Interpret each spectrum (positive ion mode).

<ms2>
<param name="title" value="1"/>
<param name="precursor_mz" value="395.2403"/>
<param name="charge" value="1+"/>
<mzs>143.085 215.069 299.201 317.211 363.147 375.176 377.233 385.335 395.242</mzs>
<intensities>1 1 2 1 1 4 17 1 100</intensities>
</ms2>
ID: The ion is C20H36NaO6+. This scan alone may not settle the call. Eluted at 9.4 min. Energy setting: 32.

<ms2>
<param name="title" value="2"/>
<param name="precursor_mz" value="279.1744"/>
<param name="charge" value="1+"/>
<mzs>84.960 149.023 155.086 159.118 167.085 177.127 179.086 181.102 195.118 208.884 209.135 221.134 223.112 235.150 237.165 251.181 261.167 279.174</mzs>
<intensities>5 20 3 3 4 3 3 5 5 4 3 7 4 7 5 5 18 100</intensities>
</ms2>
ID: Ion formula probably C20H23O+. The spectrum may be mixed. Eluted at 9.4 min. Energy setting: 32.

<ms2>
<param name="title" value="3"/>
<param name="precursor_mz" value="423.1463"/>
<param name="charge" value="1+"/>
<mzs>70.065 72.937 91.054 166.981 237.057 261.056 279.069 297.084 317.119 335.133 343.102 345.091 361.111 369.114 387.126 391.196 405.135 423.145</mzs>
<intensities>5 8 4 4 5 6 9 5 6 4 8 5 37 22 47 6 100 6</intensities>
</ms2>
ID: Neutral losses: H2O to 405.135, 2 H2O to 387.126, 3 H2O to 369.114. Eluted at 9.4 min. Energy setting: 32.

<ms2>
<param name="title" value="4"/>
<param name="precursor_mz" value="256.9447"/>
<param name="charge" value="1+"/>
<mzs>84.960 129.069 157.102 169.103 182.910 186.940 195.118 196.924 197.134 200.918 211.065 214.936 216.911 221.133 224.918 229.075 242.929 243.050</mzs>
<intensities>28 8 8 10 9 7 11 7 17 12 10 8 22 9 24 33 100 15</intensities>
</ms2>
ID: Likely inorganic or metal-containing ion. The spectrum may be mixed. Eluted at 9.4 min. Energy setting: 32.

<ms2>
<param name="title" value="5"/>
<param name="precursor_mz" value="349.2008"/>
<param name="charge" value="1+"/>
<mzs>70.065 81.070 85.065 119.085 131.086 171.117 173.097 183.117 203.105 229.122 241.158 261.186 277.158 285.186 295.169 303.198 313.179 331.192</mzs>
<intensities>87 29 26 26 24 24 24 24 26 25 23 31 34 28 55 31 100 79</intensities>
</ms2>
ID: Neutral losses: 2 H2O to 313.179, 3 H2O to 295.169. Low-mass fragments fit 171.117 C13H15+, 131.086 C10H11+, 119.085 C9H11+, 85.065 C5H9O+, 81.070 C6H9+, 70.065 C4H8N+. Eluted at 9.4 min. Energy setting: 32.

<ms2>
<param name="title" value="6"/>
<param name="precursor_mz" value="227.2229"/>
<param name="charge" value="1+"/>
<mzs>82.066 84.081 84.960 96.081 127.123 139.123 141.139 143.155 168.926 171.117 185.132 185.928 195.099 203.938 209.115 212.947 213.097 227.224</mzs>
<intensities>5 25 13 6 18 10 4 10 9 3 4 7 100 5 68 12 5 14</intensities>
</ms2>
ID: Ion formula probably C12H27N4+. This spectrum alone may not be enough to confirm it. Much of the strong signal is not assigned to this ion. The spectrum may be mixed. Eluted at 9.4 min. Energy setting: 32.

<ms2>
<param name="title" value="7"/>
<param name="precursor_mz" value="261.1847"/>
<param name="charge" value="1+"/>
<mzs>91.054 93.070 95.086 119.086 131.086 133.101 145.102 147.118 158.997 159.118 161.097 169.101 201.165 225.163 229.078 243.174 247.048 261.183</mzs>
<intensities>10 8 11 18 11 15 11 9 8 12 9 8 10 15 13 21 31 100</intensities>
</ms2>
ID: Neutral losses: H2O to 243.174, 2 H2O to 225.163. Low-mass fragments fit 145.102 C11H13+, 133.101 C10H13+, 119.086 C9H11+, 95.086 C7H11+, 93.070 C7H9+, 91.054 C7H7+. Eluted at 9.4 min. Energy setting: 32.

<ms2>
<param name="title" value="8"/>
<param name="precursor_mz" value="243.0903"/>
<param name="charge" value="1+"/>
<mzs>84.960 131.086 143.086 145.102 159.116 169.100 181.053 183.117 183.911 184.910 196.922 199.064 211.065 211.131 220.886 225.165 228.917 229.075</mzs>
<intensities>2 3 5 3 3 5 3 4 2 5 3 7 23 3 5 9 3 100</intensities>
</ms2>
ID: Likely metal adduct ion. This scan alone may not settle the call. Eluted at 9.4 min. Energy setting: 32.

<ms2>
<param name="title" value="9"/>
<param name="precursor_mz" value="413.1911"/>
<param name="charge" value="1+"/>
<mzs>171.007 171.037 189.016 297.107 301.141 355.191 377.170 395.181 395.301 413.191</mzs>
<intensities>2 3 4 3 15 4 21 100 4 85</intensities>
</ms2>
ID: Neutral losses: H2O to 395.181, 2 H2O to 377.170. Eluted at 9.4 min. Energy setting: 32.

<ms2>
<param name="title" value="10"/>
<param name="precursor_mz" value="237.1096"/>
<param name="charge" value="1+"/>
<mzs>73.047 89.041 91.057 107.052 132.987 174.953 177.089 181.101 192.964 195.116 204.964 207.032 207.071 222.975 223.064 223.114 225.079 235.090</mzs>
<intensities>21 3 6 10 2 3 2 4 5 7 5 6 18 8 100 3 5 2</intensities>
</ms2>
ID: Likely siloxane background ion. The spectrum may be mixed. Eluted at 9.4 min. Energy setting: 32.

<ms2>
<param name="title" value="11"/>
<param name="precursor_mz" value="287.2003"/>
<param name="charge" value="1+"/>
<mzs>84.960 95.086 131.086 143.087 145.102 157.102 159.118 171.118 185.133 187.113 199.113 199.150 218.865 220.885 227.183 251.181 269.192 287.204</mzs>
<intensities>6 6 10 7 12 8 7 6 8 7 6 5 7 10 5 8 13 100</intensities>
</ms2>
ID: Low-mass fragments fit 157.102 C12H13+, 95.086 C7H11+. Eluted at 9.5 min. Energy setting: 32.

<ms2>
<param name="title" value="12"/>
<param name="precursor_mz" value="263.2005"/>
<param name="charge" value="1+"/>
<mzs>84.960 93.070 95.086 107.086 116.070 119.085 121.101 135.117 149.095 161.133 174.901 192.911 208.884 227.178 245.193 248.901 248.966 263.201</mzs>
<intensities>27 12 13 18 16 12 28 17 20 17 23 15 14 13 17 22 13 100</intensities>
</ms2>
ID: Neutral losses: 2 H2O to 227.178. Low-mass fragments fit 161.133 C12H17+, 135.117 C10H15+, 121.101 C9H13+, 119.085 C9H11+, 107.086 C8H11+, 95.086 C7H11+, 93.070 C7H9+. The spectrum may be mixed. Eluted at 9.5 min. Energy setting: 32.

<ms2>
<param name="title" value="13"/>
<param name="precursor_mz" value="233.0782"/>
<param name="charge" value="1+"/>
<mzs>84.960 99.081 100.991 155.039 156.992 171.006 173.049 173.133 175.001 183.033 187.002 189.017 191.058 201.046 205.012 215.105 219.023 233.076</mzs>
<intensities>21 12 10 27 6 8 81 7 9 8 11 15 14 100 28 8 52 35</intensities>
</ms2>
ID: Ion formula probably C11H14NaO4+. This spectrum alone may not be enough to confirm it. Much of the strong signal is not assigned to this ion. The spectrum may be mixed. Eluted at 9.5 min. Energy setting: 32.

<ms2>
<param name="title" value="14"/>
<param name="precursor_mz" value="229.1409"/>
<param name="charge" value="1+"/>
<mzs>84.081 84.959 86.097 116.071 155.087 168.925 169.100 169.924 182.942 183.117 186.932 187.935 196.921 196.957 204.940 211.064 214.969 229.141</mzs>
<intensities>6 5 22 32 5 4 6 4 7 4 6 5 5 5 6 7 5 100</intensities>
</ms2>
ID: Likely inorganic or metal-containing ion. This scan alone may not settle the call. The spectrum may be mixed. Eluted at 9.5 min. Energy setting: 32.

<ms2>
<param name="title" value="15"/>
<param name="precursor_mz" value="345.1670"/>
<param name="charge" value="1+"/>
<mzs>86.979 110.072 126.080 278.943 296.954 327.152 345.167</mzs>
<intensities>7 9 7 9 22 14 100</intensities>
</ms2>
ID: The ion is C18H26NaO5+. This scan alone may not settle the call. Eluted at 9.5 min. Energy setting: 32.

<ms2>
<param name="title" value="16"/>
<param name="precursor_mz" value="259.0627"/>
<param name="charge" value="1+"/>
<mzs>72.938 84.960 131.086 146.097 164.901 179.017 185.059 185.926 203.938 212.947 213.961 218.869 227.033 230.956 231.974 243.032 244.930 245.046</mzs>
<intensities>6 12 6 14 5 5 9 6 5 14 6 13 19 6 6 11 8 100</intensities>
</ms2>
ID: Low-mass fragments fit 131.086 C10H11+. Eluted at 9.5 min. Energy setting: 32.

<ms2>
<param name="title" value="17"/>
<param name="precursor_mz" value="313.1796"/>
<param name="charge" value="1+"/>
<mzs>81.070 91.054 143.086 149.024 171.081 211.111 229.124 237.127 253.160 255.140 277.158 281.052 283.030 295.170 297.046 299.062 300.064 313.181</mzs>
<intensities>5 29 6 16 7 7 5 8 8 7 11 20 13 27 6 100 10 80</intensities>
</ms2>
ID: Low-mass fragments fit 143.086 C11H11+, 91.054 C7H7+. The spectrum may be mixed. Eluted at 9.5 min. Energy setting: 32.

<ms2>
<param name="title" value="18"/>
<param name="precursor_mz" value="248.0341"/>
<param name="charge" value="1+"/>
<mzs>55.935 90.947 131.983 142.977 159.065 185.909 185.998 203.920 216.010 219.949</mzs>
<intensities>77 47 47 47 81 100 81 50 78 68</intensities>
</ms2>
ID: Likely inorganic or metal-containing ion. Eluted at 9.5 min. Energy setting: 32.

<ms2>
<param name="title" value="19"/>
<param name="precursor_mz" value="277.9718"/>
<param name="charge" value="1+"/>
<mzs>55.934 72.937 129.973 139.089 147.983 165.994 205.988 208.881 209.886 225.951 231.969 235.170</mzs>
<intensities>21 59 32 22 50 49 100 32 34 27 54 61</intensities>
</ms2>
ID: Likely inorganic or metal-containing ion. Eluted at 9.5 min. Energy setting: 32.

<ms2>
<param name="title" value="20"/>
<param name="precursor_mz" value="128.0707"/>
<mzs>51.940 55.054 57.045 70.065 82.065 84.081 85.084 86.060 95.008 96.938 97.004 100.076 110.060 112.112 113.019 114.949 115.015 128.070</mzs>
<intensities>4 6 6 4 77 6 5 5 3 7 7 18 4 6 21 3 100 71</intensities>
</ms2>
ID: The ion is C6H10NO2+. Eluted at 9.5 min. Energy setting: 32.

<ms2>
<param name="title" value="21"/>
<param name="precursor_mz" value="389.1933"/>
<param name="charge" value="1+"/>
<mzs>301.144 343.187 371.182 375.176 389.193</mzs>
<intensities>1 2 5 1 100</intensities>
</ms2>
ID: Likely formula C20H30O6 ([M+Na]+, ion C20H30NaO6+). Eluted at 9.5 min. Energy setting: 32.
Ranked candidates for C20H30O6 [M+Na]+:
- CC(C)C(=O)C1=C(O)C2(O)C(CC3C(C)(C)C(C(C)(C)O)CC32O)C1=O 0.13
- none of these 0.87
Assigned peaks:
- 301.144 C18H21O4+ (loss of C2H9NaO2)
- 343.187 C19H28NaO4+ (loss of CH2O2)
- 371.182 C20H28NaO5+ (loss of H2O)
- 389.193 C20H30NaO6+ precursor

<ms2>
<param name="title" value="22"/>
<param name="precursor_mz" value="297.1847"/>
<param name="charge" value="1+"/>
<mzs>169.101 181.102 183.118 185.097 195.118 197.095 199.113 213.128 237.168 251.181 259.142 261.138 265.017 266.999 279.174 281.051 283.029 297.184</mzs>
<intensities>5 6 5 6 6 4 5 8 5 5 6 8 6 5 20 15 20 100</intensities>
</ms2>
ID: The ion is C20H25O2+. Another ion of the same compound would help confirm this. The spectrum may be mixed. Eluted at 9.5 min. Energy setting: 32.
Assigned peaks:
- 169.101 C13H13+
- 181.102 C14H13+
- 183.118 C14H15+
- 185.097 C13H13O+
- 195.118 C15H15+
- 213.128 C15H17O+ (loss of C5H8O)
- 279.174 C20H23O+ (loss of H2O)
- 297.184 C20H25O2+ precursor

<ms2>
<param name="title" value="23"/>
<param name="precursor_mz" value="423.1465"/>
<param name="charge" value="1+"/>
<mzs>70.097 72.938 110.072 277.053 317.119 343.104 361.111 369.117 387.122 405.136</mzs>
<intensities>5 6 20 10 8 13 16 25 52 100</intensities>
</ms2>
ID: Neutral losses: H2O to 405.136. Low-mass fragments fit 110.072 C5H8N3+. Tentative formulas, best first: C19H21F2N4O5+ 0.16. Eluted at 9.5 min. Energy setting: 32.

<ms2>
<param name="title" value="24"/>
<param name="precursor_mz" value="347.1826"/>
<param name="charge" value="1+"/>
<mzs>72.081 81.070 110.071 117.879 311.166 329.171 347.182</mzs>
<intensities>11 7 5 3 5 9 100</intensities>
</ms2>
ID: Ion formula probably C18H28NaO5+. This scan alone may not settle the call. Eluted at 9.5 min. Energy setting: 32.
Ranked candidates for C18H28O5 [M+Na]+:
- CCC1C(=O)CC(O)C1C=CC(O)CC=CCCCCC(=O)O 0.12
- CCC1C(O)CC(=O)C1C=CC(O)CC=CCCCCC(=O)O 0.04
- CCC=CCC1C(O)CC(=O)C1C=CC(O)CCCCC(=O)O 0.03
- none of these 0.81
Assigned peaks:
- 81.070 C6H9+
- 329.171 C18H26NaO4+ (loss of H2O)
- 347.182 C18H28NaO5+ precursor

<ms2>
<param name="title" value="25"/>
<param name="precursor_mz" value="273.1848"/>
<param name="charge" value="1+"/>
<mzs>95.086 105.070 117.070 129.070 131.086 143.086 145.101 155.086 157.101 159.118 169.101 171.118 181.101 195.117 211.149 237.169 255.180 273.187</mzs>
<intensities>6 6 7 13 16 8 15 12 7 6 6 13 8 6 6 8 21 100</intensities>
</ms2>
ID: Low-mass fragments fit 169.101 C13H13+, 157.101 C12H13+, 155.086 C12H11+, 145.101 C11H13+, 143.086 C11H11+, 131.086 C10H11+, 129.070 C10H9+, 117.070 C9H9+, 105.070 C8H9+, 95.086 C7H11+. Eluted at 9.5 min. Energy setting: 32.

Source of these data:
Source: Homo sapiens
Instrument: Thermo Q Exactive HF-X Orbitrap
Preparation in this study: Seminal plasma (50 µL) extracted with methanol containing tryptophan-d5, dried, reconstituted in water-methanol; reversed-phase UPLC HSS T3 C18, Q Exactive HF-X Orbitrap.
Sample: clinical group: low semen quality; material: seminal plasma; birth outcome: Live birth; seminal quality: LSQ; chromatography: Reversed phase; Acquity UPLC HSS T3 C18 (100 x 2.1mm, 1.8um)
Dataset: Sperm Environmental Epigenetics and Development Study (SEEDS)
